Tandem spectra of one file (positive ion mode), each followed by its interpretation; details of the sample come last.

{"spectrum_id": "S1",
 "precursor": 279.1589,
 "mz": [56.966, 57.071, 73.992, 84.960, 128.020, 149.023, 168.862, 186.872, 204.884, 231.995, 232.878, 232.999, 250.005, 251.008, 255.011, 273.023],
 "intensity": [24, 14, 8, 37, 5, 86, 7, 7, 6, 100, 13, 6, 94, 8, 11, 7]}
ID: Likely formula C16H22O4 ([M+H]+, ion C16H23O4+). Much of the strong signal is not assigned to this ion. Retention 10.7 min. Collision energy 50.

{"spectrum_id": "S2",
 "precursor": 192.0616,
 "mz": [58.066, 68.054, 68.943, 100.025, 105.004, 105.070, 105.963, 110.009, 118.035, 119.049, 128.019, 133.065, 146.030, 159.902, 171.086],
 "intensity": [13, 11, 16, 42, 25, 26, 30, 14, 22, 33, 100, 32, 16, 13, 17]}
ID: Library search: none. No confident formula. Retention 10.7 min. Collision energy 50.

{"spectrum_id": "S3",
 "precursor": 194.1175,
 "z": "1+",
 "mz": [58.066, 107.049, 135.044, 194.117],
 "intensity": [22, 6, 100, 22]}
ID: Tentatively (4-carboxyphenyl)methyl-trimethylazanium, C[N+](C)(C)Cc1ccc(C(=O)O)cc1 (C11H16NO2, [M]+). Estimated probability 0.58. Retention 10.7 min. Collision energy 50.
Structure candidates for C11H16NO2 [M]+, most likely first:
  (4-carboxyphenyl)methyl-trimethylazanium, C[N+](C)(C)Cc1ccc(C(=O)O)cc1: 58%
  (3-carboxyphenyl)methyl-trimethylazanium, C[N+](C)(C)Cc1cccc(C(=O)O)c1: 6%
  other: 36%
Peaks:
  58.066 = C3H8N+
  107.049 = C7H7O+
  135.044 = C8H7O2+
  194.117 = C11H16NO2+ (precursor)

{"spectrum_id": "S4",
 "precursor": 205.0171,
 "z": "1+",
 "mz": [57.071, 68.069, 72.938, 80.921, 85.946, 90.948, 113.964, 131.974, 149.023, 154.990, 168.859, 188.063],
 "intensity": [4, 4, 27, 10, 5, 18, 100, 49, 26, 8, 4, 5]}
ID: Likely inorganic or metal-containing ion. Estimated probability 0.80. Retention 10.7 min. Collision energy 50.

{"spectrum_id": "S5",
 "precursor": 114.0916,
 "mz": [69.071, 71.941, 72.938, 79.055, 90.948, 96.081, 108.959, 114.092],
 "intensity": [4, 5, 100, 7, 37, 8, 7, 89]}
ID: Ion formula probably C6H12NO+. Much of the strong signal is not assigned to this ion. The spectrum may be mixed. Retention 10.7 min. Collision energy 50.

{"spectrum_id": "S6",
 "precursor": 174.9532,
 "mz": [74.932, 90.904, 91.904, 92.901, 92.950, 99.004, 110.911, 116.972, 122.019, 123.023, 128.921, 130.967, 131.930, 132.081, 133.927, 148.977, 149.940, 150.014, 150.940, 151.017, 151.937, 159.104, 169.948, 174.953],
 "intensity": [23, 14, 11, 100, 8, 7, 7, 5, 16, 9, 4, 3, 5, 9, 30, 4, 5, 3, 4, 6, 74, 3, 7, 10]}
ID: Likely inorganic or metal-containing ion. Estimated probability 0.80. Retention 10.7 min. Collision energy 50.

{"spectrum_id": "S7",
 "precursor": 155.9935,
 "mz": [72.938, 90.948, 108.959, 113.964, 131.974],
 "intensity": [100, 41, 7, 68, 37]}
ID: Likely inorganic or metal-containing ion. Estimated probability 0.80. Retention 10.7 min. Collision energy 50.

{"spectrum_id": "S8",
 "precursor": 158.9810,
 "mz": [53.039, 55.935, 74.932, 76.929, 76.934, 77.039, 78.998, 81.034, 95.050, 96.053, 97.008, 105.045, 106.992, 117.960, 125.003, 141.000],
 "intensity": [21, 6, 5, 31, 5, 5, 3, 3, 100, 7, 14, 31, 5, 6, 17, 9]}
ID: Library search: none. No confident formula. The spectrum may be mixed. Retention 10.7 min. Collision energy 50.

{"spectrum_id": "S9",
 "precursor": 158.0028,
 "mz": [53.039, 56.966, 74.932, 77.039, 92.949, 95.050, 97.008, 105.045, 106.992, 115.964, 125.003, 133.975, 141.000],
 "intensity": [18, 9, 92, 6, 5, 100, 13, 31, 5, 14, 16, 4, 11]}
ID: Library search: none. No confident formula. The spectrum may be mixed. Retention 10.7 min. Collision energy 50.

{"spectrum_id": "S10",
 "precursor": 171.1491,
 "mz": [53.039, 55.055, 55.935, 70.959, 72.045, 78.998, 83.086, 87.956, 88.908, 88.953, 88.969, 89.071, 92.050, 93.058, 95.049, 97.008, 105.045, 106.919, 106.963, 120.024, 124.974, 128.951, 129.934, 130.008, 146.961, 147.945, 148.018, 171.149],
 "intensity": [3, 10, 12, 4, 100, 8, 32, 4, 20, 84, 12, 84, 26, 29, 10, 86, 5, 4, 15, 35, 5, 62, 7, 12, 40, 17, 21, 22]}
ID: Likely formula C9H18N2O ([M+H]+, ion C9H19N2O+). Much of the strong signal is not assigned to this ion. The spectrum may be mixed. Retention 10.7 min. Collision energy 50.

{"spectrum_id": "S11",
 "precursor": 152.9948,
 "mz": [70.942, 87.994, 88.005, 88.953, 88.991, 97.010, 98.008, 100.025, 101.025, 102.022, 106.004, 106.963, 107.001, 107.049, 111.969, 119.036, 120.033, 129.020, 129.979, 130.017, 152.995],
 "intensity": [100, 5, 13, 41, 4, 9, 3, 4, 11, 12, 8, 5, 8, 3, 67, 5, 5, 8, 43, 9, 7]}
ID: Likely inorganic or metal-containing ion. Estimated probability 0.80. Retention 10.8 min. Collision energy 50.

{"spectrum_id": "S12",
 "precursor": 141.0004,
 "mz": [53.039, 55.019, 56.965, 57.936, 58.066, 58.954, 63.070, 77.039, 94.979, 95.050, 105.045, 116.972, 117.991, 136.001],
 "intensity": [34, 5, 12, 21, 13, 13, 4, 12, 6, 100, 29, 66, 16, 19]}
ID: The ion is C6H5O2S+. Much of the strong signal is not assigned to this ion. Retention 10.8 min. Collision energy 50.

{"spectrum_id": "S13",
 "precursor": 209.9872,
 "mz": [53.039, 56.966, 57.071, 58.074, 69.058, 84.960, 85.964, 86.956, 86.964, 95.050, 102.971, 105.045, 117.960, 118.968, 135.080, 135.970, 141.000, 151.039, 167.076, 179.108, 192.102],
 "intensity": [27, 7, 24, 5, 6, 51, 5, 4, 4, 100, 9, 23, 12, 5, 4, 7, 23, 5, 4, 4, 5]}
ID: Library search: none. No confident formula. Retention 10.8 min. Collision energy 50.

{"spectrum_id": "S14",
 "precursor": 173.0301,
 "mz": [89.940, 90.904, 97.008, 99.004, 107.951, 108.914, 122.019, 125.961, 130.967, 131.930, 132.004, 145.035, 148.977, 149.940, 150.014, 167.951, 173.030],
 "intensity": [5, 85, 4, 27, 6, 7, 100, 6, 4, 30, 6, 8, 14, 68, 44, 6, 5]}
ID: Likely inorganic or metal-containing ion. Estimated probability 0.80. Retention 10.8 min. Collision energy 50.

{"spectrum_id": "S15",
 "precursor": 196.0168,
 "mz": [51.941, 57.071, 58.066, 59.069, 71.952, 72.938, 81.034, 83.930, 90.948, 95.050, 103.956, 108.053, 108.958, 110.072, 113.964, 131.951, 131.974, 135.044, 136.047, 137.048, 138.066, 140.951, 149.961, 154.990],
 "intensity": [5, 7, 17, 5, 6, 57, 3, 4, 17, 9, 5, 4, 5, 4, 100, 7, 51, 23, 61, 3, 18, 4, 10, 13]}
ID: Likely inorganic or metal-containing ion. Estimated probability 0.80. Retention 10.8 min. Collision energy 50.

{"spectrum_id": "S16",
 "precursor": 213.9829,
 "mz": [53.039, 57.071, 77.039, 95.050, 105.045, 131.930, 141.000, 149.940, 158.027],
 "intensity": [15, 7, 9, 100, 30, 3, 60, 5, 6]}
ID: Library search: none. No confident formula. The spectrum may be mixed. Retention 10.8 min. Collision energy 50.

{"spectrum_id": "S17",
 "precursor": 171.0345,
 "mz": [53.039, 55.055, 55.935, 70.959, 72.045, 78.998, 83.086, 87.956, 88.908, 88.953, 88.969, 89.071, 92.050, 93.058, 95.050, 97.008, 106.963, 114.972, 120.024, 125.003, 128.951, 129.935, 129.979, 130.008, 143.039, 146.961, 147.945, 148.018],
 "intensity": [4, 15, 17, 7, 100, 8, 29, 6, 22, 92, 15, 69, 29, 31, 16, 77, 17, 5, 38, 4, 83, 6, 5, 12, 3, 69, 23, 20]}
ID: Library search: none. No confident formula. The spectrum may be mixed. Retention 10.8 min. Collision energy 50.

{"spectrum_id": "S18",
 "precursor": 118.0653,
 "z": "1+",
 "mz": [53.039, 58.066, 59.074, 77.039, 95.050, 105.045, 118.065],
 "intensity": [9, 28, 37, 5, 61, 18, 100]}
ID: The ion is C8H8N+. Retention 10.8 min. Collision energy 50.

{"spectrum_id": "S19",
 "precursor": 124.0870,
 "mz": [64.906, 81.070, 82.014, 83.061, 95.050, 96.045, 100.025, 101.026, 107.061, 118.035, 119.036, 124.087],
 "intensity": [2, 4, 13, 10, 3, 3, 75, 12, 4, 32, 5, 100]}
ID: The ion is C6H10N3+. Much of the strong signal is not assigned to this ion. The spectrum may be mixed. Retention 10.8 min. Collision energy 50.

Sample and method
Instrument: Thermo Q Exactive HF hybrid Orbitrap
Sample metadata: run type: pooled QC; material: Phytoplankton
Project: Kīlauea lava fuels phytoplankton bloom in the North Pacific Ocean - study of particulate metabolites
